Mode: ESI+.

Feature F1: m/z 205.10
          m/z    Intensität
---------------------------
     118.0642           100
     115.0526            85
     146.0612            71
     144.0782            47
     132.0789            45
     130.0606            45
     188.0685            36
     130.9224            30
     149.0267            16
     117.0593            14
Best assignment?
Likely inorganic or metal-containing ion. This scan alone may not settle the call. (p = 0.78). Elutes at 7.7 min.

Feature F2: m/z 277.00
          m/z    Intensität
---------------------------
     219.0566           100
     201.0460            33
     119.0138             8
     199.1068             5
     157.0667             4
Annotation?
Likely inorganic or metal-containing ion. This scan alone may not settle the call. (p = 0.78). Elutes at 7.7 min.

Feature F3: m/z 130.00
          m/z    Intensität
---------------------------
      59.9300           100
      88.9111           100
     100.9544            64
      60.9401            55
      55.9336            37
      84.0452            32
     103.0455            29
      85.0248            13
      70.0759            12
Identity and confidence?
Likely inorganic or metal-containing ion. (p = 0.80). Elutes at 7.7 min.

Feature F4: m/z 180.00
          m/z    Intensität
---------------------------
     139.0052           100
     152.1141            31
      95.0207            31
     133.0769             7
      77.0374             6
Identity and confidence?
Likely inorganic or metal-containing ion. This scan alone may not settle the call. (p = 0.78). Elutes at 7.7 min.

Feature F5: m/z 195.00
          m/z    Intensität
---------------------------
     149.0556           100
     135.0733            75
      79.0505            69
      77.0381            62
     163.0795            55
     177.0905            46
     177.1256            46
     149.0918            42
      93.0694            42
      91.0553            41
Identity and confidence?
Formula: undetermined. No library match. Elutes at 7.7 min.

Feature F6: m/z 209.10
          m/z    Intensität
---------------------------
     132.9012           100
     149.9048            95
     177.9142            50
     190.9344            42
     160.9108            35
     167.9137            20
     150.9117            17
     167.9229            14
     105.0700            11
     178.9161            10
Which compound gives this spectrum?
Likely inorganic or metal-containing ion. (p = 0.80). Elutes at 7.7 min.

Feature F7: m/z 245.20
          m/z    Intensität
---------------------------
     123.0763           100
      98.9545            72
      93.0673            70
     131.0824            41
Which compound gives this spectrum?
Likely inorganic or metal-containing ion. This scan alone may not settle the call. (p = 0.78). Elutes at 7.7 min.

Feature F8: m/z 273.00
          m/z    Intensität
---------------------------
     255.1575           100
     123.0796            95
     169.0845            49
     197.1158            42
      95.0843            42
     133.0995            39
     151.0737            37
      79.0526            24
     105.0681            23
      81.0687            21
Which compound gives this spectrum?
Formula: undetermined. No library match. Elutes at 7.7 min.

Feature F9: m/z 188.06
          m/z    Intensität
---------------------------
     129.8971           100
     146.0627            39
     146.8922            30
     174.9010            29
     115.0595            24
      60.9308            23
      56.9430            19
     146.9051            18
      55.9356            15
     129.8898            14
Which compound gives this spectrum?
Likely inorganic or metal-containing ion. This scan alone may not settle the call. (p = 0.78). Elutes at 7.7 min.

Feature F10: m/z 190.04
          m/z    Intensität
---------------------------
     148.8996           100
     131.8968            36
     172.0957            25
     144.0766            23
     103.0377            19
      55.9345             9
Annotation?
Likely inorganic or metal-containing ion. This scan alone may not settle the call. (p = 0.78). Elutes at 7.7 min.

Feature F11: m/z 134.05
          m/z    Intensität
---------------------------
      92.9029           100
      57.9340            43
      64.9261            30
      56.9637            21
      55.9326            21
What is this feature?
Likely inorganic or metal-containing ion. (p = 0.80). Elutes at 7.7 min.

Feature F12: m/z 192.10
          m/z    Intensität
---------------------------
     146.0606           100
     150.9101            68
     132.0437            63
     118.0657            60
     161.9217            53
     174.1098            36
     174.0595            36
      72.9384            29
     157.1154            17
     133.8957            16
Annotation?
Likely inorganic or metal-containing ion. This scan alone may not settle the call. (p = 0.78). Elutes at 7.7 min.

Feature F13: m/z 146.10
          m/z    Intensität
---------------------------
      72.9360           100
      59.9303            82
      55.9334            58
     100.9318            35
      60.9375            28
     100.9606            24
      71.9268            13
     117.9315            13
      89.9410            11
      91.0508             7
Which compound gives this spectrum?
Likely inorganic or metal-containing ion. (p = 0.80). Elutes at 7.7 min.

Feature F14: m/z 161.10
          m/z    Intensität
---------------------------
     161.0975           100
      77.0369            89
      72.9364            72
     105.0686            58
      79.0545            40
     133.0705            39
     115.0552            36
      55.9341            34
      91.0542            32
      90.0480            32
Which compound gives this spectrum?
Likely inorganic or metal-containing ion. This scan alone may not settle the call. (p = 0.78). Elutes at 7.7 min.

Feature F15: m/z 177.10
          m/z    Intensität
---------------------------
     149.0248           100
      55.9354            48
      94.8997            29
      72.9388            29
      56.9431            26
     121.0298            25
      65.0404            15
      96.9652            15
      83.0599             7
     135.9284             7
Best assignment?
Likely inorganic or metal-containing ion. This scan alone may not settle the call. (p = 0.78). Elutes at 7.8 min.

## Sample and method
Source: Mus musculus
Instrument: ABI Sciex 5600 TripleTOF
Material: serum
Treatment: none (chow diet)
Genotype: wild type
Run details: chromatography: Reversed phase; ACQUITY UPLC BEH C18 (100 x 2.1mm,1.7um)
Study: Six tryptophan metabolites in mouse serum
